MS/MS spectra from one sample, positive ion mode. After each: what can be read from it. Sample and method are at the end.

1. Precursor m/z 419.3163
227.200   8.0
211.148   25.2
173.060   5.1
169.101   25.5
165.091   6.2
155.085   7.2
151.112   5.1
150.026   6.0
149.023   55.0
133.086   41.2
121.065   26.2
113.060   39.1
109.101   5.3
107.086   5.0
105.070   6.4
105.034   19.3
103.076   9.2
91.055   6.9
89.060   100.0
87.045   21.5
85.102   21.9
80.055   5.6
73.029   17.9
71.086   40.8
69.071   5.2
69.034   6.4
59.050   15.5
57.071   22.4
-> By mass alone: 121.065 C8H9O+, 113.060 C6H9O2+, 109.101 C8H13+, 105.070 C8H9+, 103.076 C5H11O2+, 91.055 C7H7+, 89.060 C4H9O2+, 87.045 C4H7O2+, 85.102 C6H13+, 73.029 C3H5O2+, 71.086 C5H11+, 69.071 C5H9+, 69.034 C4H5O+, 59.050 C3H7O+. Commonly read as 89.060 (polyethylene glycol unit), though other structures fit. No formula scored well. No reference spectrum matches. Elutes at 14.2 min.

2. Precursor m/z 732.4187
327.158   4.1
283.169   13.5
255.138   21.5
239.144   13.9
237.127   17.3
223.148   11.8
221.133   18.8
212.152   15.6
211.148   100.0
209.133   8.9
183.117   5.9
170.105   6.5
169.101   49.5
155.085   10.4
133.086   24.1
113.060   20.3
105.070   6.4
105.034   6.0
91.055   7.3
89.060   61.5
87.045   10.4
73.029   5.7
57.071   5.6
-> By mass alone: 113.060 C6H9O2+, 105.070 C8H9+, 91.055 C7H7+, 89.060 C4H9O2+, 87.045 C4H7O2+, 73.029 C3H5O2+. Commonly read as 89.060 (polyethylene glycol unit), though other structures fit. No formula scored well. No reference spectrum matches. Elutes at 14.2 min.

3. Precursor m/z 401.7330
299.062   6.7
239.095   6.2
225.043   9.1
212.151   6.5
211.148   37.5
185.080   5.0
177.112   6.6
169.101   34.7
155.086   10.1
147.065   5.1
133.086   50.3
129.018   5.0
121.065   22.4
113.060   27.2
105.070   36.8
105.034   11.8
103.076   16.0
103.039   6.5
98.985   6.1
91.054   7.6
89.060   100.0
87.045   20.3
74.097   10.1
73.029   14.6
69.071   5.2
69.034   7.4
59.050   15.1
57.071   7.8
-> By mass alone: 121.065 C8H9O+, 113.060 C6H9O2+, 105.070 C8H9+, 103.076 C5H11O2+, 103.039 C4H7O3+, 89.060 C4H9O2+, 87.045 C4H7O2+, 74.097 C4H12N+, 73.029 C3H5O2+, 69.071 C5H9+, 69.034 C4H5O+, 59.050 C3H7O+. Commonly read as 89.060 (polyethylene glycol unit), though other structures fit. No formula scored well. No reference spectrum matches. Elutes at 14.2 min.

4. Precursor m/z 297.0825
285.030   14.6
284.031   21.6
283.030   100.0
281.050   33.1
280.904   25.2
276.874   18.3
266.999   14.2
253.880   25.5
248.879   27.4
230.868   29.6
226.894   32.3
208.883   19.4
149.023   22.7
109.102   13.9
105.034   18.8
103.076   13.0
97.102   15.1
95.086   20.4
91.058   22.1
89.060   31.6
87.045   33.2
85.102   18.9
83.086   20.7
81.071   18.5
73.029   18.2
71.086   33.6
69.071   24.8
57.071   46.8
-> By mass alone: 103.076 C5H11O2+, 95.086 C7H11+, 89.060 C4H9O2+, 87.045 C4H7O2+, 85.102 C6H13+, 83.086 C6H11+, 81.071 C6H9+, 73.029 C3H5O2+, 71.086 C5H11+, 69.071 C5H9+. Commonly read as 89.060 (polyethylene glycol unit), though other structures fit. No formula scored well. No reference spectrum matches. Elutes at 14.2 min.

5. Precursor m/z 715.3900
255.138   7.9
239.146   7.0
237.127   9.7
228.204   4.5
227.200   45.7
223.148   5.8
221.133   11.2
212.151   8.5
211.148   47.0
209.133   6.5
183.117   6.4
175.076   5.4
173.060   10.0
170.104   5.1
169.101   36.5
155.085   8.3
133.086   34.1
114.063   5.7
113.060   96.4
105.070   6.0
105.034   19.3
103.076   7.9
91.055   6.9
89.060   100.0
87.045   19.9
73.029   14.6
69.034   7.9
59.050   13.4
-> By mass alone: 113.060 C6H9O2+, 105.070 C8H9+, 103.076 C5H11O2+, 91.055 C7H7+, 89.060 C4H9O2+, 87.045 C4H7O2+, 73.029 C3H5O2+, 69.034 C4H5O+, 59.050 C3H7O+. Commonly read as 89.060 (polyethylene glycol unit), though other structures fit. No formula scored well. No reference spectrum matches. Elutes at 14.2 min.

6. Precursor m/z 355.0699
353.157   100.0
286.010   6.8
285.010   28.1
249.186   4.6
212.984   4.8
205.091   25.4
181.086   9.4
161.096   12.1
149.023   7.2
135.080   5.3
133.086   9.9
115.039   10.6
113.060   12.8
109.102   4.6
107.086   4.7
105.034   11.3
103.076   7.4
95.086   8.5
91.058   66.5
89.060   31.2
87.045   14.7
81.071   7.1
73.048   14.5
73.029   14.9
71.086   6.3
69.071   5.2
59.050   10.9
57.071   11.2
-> By mass alone: 115.039 C5H7O3+, 113.060 C6H9O2+, 103.076 C5H11O2+, 95.086 C7H11+, 89.060 C4H9O2+, 87.045 C4H7O2+, 81.071 C6H9+, 73.029 C3H5O2+, 71.086 C5H11+, 69.071 C5H9+, 59.050 C3H7O+. Commonly read as 89.060 (polyethylene glycol unit), though other structures fit. No formula scored well. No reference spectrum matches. Elutes at 14.2 min.

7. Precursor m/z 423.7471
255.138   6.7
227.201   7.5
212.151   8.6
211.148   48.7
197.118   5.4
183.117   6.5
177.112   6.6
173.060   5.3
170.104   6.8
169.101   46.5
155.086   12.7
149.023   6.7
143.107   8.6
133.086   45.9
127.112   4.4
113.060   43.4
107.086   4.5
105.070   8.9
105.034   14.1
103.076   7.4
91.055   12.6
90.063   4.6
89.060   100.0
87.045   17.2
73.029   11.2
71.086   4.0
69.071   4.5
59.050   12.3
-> By mass alone: 113.060 C6H9O2+, 105.070 C8H9+, 103.076 C5H11O2+, 91.055 C7H7+, 89.060 C4H9O2+, 87.045 C4H7O2+, 73.029 C3H5O2+, 59.050 C3H7O+. Commonly read as 89.060 (polyethylene glycol unit), though other structures fit. No formula scored well. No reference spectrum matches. Elutes at 14.2 min.

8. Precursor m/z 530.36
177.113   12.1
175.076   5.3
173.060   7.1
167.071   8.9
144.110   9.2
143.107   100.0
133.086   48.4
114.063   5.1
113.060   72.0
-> By mass alone: 113.060 C6H9O2+. No formula scored well. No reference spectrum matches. Elutes at 14.2 min.

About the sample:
Organism or sample type: Theonella swinhoei
Mass spectrometer: Q Exactive
This injection: strain: yellow chemotype; material: whole sponge
Project: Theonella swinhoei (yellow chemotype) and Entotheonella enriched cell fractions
